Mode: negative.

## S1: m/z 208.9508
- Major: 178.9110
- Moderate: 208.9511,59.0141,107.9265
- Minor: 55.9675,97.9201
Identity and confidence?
Likely inorganic or metal-containing ion. A better scan would help confirm this. The spectrum may be mixed. RT = 10.6 min Energy setting: 40.

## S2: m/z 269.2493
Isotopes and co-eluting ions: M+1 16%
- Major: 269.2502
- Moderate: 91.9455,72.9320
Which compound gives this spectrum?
Ion formula C17H33O2-; adduct and structure open. A better scan would help confirm this. RT = 10.6 min Energy setting: 40.

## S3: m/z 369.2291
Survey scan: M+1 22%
- Major: 369.2293 [C20H33O6- (precursor)],59.0141 [C2H3O2-]
- Moderate: 145.0512 [C6H9O4-],205.1609 [C14H21O-],302.3012,193.9625,234.9774,235.9724
- Minor: 331.4055,76.0823
Best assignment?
Best ion formula, uncertain: C20H33O6-. A better scan would help confirm this. RT = 10.6 min Energy setting: 40.

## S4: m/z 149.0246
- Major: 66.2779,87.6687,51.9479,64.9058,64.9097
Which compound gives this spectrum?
Best ion formula, uncertain: C8H5O3-. Much of the strong signal is not assigned to this ion. RT = 10.6 min Energy setting: 40.

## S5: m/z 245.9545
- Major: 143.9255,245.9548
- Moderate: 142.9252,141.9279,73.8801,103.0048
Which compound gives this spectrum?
Likely inorganic or metal-containing ion. RT = 10.7 min Energy setting: 40.

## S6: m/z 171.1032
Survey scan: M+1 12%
- Major: 171.1030 [C9H15O3- (precursor)]
- Minor: 127.1132 [C8H15O- loss of CO2],140.8408
Annotation?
Ion formula C9H15O3-; adduct and structure open. A better scan would help confirm this. RT = 10.7 min Energy setting: 40.

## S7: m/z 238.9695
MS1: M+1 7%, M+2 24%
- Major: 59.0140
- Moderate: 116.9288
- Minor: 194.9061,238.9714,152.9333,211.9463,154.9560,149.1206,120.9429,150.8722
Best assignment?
Tentative formulas, best first: C6H7O6S2- (score 0.65, explains 47%). The first would be C6H8O6S2 as [M-H]-. Assuming C6H7O6S2-: fragment formulas: 152.9333 C2HO4S2-, 59.0140 C2H3O2-. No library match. RT = 10.7 min Energy setting: 40.

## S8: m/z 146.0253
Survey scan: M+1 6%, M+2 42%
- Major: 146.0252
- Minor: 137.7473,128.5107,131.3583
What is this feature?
Best ion formula, uncertain: C8H4NO2-. A better scan would help confirm this. RT = 10.7 min Energy setting: 40.

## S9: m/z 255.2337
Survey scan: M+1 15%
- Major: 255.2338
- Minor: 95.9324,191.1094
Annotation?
Best ion formula, uncertain: C16H31O2-. A better scan would help confirm this. RT = 10.7 min Energy setting: 40.

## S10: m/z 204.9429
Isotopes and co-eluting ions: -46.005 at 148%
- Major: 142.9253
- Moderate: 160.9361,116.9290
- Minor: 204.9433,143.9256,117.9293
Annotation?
Likely inorganic or metal-containing ion. RT = 10.7 min Energy setting: 40.

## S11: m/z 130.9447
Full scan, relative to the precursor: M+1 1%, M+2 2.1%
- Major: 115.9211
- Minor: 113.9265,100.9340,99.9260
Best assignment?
Likely inorganic or metal-containing ion. RT = 10.8 min Energy setting: 40.

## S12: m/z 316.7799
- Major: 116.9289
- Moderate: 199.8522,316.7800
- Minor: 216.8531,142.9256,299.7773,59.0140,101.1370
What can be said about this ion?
Likely inorganic or metal-containing ion. RT = 10.8 min Energy setting: 40.

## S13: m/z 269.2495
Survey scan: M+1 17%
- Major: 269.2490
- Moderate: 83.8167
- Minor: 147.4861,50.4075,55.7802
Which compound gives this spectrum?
Best ion formula, uncertain: C17H33O2-. A better scan would help confirm this. RT = 10.8 min Energy setting: 40.

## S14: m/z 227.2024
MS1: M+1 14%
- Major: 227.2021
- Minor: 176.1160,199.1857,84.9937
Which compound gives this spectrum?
Ion formula C14H27O2-; adduct and structure open. RT = 10.8 min Energy setting: 40.

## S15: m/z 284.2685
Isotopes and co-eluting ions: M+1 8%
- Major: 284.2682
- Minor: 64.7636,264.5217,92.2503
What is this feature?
Best ion formula, uncertain: C18H35O2-. What was isolated is the M+1 isotope of that ion. RT = 10.8 min Energy setting: 40.

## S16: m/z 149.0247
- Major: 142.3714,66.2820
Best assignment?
Best ion formula, uncertain: C8H5O3-. A better scan would help confirm this. Much of the strong signal is not assigned to this ion. RT = 10.8 min Energy setting: 40.

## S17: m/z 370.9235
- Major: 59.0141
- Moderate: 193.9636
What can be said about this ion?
Likely inorganic or metal-containing ion. A better scan would help confirm this. RT = 10.8 min Energy setting: 40.

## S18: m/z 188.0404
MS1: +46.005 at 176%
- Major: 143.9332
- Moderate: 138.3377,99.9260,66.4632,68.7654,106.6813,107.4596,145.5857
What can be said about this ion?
Likely inorganic or metal-containing ion. RT = 10.9 min Energy setting: 40.

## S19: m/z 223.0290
- Major: 223.0294 [C7H11O6S- (precursor)]
- Minor: 149.0098 [C4H5O6- loss of C3H6S],74.9909 [C2H3OS-],99.9260,93.0014 [C2H5O2S-],200.1846,101.1107,89.1142
What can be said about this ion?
Best ion formula, uncertain: C7H11O6S-. A better scan would help confirm this. The spectrum may be mixed. RT = 10.9 min Energy setting: 40.

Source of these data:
Sample origin: Mus musculus
Acquired on: Thermo Q Exactive HF hybrid Orbitrap
Preparation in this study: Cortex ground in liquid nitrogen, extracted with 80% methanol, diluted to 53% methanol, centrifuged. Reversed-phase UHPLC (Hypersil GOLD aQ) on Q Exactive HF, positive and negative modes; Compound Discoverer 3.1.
Sample metadata: genotype: FMR1 knockout; material: anterior cingulate cortex; sample source: Anterior Cingulate Cortex; treatment: KO; chromatography: Reversed phase; Thermo Hypersil GOLD aQ (100 x 2.1mm,1.9um)
Project: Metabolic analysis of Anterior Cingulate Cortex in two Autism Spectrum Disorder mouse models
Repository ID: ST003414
